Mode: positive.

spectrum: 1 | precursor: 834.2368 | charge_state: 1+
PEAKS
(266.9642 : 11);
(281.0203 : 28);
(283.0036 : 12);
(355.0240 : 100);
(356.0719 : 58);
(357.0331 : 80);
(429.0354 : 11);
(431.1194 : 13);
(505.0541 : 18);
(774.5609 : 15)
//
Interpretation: Reads as siloxane background ion. A better scan would help confirm this. Elutes at 23.4 min.

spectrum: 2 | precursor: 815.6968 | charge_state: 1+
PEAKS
(184.0372 : 100) = C4H11NO5P+;
(185.0128 : 6);
(186.0370 : 1);
(669.5578 : 2);
(691.5815 : 7);
(755.6172 : 2);
(756.6678 : 2);
(785.4794 : 2);
(796.6821 : 5);
(797.6812 : 16)
//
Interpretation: A weak lead: SM 42:1;O2, C47H95N2O6P, [M+H]+. A better scan would help confirm this. Elutes at 23.5 min.

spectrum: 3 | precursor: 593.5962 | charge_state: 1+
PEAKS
(309.3269 : 27) = C20H41N2+;
(310.3103 : 100) = C20H40NO+;
(311.3139 : 16);
(327.3369 : 49) = C20H43N2O+;
(328.3403 : 8);
(593.5984 : 2) = C38H77N2O2+ precursor
//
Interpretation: Likely CCCCCCCCCCCCCCCCCC(=O)NCCNC(=O)CCCCCCCCCCCCCCCCC or a close isomer (C38H76N2O2, [M+H]+). Likely class: Fatty Acyls. Elutes at 23.7 min.
Ranked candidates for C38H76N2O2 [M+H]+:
- CCCCCCCCCCCCCCCCCC(=O)NCCNC(=O)CCCCCCCCCCCCCCCCC, p=75%
- none of these, p=25%

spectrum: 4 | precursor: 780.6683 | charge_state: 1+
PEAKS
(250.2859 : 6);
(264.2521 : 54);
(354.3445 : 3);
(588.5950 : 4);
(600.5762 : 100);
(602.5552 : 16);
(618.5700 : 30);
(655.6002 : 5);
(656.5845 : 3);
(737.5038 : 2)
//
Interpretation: The ion is C47H90NO7+. A better scan would help confirm this. Elutes at 23.8 min.

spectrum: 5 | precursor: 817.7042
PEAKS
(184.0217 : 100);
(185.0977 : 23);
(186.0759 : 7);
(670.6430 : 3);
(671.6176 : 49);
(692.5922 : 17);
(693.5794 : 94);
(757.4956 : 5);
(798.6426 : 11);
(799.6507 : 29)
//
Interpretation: Tentative composition C47H96N2O6P+. The selected precursor is its M+2 isotope peak. Elutes at 23.9 min.

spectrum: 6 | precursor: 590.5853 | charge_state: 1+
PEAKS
(236.2286 : 47);
(236.8827 : 1);
(250.2689 : 23);
(254.2203 : 4);
(264.2469 : 10);
(268.3316 : 2);
(354.3933 : 3);
(560.5723 : 16);
(572.5775 : 100) = C39H74NO+ loss of H2O;
(573.4416 : 8)
//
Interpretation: Tentative composition C39H76NO2+. Elutes at 23.9 min.

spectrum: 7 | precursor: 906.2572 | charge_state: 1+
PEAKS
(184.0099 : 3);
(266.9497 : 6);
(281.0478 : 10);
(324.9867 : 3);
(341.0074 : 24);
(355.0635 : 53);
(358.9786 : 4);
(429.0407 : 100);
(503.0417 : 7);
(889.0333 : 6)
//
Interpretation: Reads as siloxane background ion. A better scan would help confirm this. Elutes at 24.0 min.

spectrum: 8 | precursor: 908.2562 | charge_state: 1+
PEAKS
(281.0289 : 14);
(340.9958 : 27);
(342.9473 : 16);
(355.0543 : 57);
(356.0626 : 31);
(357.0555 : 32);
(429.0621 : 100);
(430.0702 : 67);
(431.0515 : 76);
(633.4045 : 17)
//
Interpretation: Reads as siloxane background ion. A better scan would help confirm this. Elutes at 24.0 min.

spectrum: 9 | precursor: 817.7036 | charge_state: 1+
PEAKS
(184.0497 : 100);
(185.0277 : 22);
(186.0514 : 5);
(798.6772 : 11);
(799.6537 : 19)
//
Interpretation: Tentative composition C47H96N2O6P+. The selected precursor is its M+2 isotope peak. Elutes at 24.0 min.

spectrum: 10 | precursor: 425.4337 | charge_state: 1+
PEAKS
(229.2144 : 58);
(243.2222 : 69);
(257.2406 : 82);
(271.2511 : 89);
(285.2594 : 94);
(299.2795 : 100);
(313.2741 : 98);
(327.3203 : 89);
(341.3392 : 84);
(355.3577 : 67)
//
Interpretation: Tentative composition C28H57O2+. Some main peaks are unassigned, so the spectrum may be mixed. Elutes at 24.1 min.

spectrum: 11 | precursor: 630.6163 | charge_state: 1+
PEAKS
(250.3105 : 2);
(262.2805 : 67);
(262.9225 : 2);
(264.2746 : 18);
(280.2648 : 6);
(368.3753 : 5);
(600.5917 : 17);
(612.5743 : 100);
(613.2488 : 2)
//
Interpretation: Tentative composition C42H80NO2+. A better scan would help confirm this. Some main peaks are unassigned, so the spectrum may be mixed. Elutes at 24.4 min.

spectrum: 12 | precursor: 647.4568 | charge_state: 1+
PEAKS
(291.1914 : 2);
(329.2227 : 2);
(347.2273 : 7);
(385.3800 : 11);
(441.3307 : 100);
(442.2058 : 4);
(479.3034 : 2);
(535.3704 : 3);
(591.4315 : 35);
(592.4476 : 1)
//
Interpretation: The ion is C42H64O3P+. A better scan would help confirm this. Elutes at 24.5 min.

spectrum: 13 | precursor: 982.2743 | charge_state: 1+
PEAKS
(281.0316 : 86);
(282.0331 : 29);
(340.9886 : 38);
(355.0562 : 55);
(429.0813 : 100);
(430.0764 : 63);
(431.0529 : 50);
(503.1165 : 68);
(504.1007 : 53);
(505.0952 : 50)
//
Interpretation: Reads as siloxane background ion. A better scan would help confirm this. Elutes at 24.5 min.

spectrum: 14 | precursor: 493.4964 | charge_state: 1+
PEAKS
(95.0852 : 12) = C7H11+;
(97.1008 : 10) = C7H13+;
(109.1010 : 9) = C8H13+;
(111.1166 : 7) = C8H15+;
(123.1167 : 7) = C9H15+;
(139.1116 : 4) = C9H15O+;
(153.1273 : 4) = C10H17O+;
(439.4505 : 49) = C29H59O2+ loss of C4H6;
(440.4542 : 8);
(493.4976 : 100) = C33H65O2+ precursor
//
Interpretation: Tentative composition C33H65O2+. A better scan would help confirm this. Elutes at 24.6 min.

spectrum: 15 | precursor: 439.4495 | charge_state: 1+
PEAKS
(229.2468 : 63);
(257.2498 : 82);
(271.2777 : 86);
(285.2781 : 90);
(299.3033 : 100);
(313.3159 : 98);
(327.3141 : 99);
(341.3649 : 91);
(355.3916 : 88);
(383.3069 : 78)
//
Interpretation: Tentative composition C29H59O2+. Some main peaks are unassigned, so the spectrum may be mixed. Elutes at 24.6 min.

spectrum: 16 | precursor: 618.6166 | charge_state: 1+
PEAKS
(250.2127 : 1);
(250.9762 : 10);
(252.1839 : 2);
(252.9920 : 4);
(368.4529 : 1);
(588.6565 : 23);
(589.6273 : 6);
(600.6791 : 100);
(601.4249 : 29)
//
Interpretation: Reads as inorganic or metal-containing ion. Elutes at 24.7 min.

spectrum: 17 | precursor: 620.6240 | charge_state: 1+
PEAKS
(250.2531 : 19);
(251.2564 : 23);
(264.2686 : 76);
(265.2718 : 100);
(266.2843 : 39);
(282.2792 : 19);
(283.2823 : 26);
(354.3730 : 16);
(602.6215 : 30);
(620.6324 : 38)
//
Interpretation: Tentative composition C41H80NO2+. The selected precursor is its M+2 isotope peak. Elutes at 24.8 min.

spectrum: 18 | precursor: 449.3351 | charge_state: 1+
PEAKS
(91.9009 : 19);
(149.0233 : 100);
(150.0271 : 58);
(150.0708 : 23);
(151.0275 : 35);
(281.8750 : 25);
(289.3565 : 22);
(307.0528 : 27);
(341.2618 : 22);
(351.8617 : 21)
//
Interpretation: Tentative composition C26H45N2O4+. A better scan would help confirm this. Elutes at 24.9 min.

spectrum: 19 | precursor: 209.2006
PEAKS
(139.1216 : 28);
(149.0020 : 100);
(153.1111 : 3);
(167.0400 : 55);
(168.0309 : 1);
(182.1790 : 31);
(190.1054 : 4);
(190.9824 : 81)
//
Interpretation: The ion is C13H25N2+. A better scan would help confirm this. Some main peaks are unassigned, so the spectrum may be mixed. Elutes at 24.9 min.

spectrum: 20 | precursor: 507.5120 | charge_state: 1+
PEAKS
(95.0852 : 14) = C7H11+;
(97.1009 : 11) = C7H13+;
(109.1010 : 10) = C8H13+;
(111.1167 : 7) = C8H15+;
(123.1168 : 7) = C9H15+;
(139.1117 : 4) = C9H15O+;
(153.1273 : 4) = C10H17O+;
(453.4662 : 49) = C30H61O2+ loss of C4H6;
(454.4702 : 12);
(507.5130 : 100) = C34H67O2+ precursor
//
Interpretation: Tentative composition C34H67O2+. Elutes at 25.0 min.

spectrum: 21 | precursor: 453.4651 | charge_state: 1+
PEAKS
(95.0852 : 28) = C7H11+;
(97.1009 : 37) = C7H13+;
(103.0752 : 50) = C5H11O2+;
(121.1011 : 26) = C9H13+;
(125.0961 : 27) = C8H13O+;
(135.1169 : 35) = C10H15+;
(139.1118 : 32) = C9H15O+;
(149.1325 : 32) = C11H17+;
(153.1275 : 27) = C10H17O+;
(453.4665 : 100) = C30H61O2+ precursor
//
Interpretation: Tentative composition C30H61O2+. Likely class: Fatty Acyls. Elutes at 25.0 min.

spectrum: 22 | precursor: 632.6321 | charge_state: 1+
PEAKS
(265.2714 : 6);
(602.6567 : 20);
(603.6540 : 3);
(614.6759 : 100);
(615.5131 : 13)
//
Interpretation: The ion is C42H82NO2+. A better scan would help confirm this. Some main peaks are unassigned, so the spectrum may be mixed. Elutes at 25.1 min.

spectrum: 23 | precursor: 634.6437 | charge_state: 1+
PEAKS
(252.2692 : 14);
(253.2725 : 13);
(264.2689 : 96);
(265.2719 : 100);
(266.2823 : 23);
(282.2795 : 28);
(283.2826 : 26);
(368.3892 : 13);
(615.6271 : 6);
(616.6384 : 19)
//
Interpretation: Reads as inorganic or metal-containing ion. A better scan would help confirm this. Elutes at 25.1 min.

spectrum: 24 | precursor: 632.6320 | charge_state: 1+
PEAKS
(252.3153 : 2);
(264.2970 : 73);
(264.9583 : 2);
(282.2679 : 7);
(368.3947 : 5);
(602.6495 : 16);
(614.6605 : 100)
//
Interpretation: The ion is C42H82NO2+. A better scan would help confirm this. Some main peaks are unassigned, so the spectrum may be mixed. Elutes at 25.3 min.

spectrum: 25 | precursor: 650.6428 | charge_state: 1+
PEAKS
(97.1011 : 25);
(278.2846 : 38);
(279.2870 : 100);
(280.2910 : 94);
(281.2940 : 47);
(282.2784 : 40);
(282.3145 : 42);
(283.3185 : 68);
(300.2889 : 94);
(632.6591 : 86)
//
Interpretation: Tentative composition C42H84NO3+. Elutes at 25.3 min.

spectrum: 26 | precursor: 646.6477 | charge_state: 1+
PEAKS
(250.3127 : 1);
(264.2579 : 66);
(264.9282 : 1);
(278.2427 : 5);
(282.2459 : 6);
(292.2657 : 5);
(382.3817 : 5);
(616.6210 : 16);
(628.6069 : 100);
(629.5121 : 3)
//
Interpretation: The ion is C43H84NO2+. A better scan would help confirm this. Some main peaks are unassigned, so the spectrum may be mixed. Elutes at 25.6 min.

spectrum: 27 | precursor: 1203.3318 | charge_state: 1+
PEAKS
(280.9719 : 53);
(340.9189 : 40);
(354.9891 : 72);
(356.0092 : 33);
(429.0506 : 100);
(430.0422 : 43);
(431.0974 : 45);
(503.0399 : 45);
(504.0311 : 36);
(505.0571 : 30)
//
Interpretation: Reads as siloxane background ion. A better scan would help confirm this. Elutes at 25.7 min.

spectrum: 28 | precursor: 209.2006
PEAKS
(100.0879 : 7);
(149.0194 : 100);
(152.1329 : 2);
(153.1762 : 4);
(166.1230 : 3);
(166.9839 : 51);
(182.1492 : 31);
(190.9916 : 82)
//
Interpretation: The ion is C13H25N2+. A better scan would help confirm this. Some main peaks are unassigned, so the spectrum may be mixed. Elutes at 25.8 min.

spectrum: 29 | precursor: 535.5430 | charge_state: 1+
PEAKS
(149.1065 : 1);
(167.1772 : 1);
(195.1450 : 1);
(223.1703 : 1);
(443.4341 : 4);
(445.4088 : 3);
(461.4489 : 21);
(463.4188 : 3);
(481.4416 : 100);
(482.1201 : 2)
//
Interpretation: Tentative composition C36H71O2+. A better scan would help confirm this. Some main peaks are unassigned, so the spectrum may be mixed. Elutes at 25.9 min.

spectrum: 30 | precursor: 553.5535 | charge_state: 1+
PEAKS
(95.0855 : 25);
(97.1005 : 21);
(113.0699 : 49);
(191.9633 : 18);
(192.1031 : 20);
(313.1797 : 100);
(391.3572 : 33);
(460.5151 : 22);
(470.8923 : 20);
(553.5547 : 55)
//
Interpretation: Small ions: 97.1005 C7H13+, 95.0855 C7H11+. Formula: undetermined. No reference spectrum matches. Elutes at 25.9 min.

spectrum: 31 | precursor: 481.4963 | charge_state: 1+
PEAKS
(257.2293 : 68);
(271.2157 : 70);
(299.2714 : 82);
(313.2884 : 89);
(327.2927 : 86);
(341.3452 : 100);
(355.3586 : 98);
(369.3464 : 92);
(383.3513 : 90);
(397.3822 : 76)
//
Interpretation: Tentative composition C32H65O2+. A better scan would help confirm this. Some main peaks are unassigned, so the spectrum may be mixed. Elutes at 25.9 min.

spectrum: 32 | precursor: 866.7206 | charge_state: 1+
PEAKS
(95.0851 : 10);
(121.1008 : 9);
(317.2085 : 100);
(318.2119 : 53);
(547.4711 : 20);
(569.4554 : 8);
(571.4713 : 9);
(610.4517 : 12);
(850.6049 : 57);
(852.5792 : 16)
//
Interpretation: Tentative composition C55H96NO6+. Elutes at 26.0 min.

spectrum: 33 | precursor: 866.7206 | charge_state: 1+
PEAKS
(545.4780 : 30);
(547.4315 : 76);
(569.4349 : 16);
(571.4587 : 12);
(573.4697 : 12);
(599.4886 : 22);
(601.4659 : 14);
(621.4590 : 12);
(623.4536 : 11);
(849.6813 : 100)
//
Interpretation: Tentative composition C55H96NO6+. Elutes at 26.0 min.

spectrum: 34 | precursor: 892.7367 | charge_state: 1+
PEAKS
(93.0695 : 29) = C7H9+;
(95.0852 : 41) = C7H11+;
(121.1010 : 36) = C9H13+;
(135.1168 : 31) = C10H15+;
(311.2579 : 29) = C19H35O3+;
(317.2086 : 100);
(318.2119 : 55);
(573.4869 : 37) = C37H65O4+;
(574.4904 : 42);
(598.4896 : 28)
//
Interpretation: The ion is C57H98NO6+. Likely class: Glycerolipids. Elutes at 26.0 min.

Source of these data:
Species: Homo sapiens
Method: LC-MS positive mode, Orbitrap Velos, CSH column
Extract: modified Folch chloroform/methanol
Material: plasma
Dataset: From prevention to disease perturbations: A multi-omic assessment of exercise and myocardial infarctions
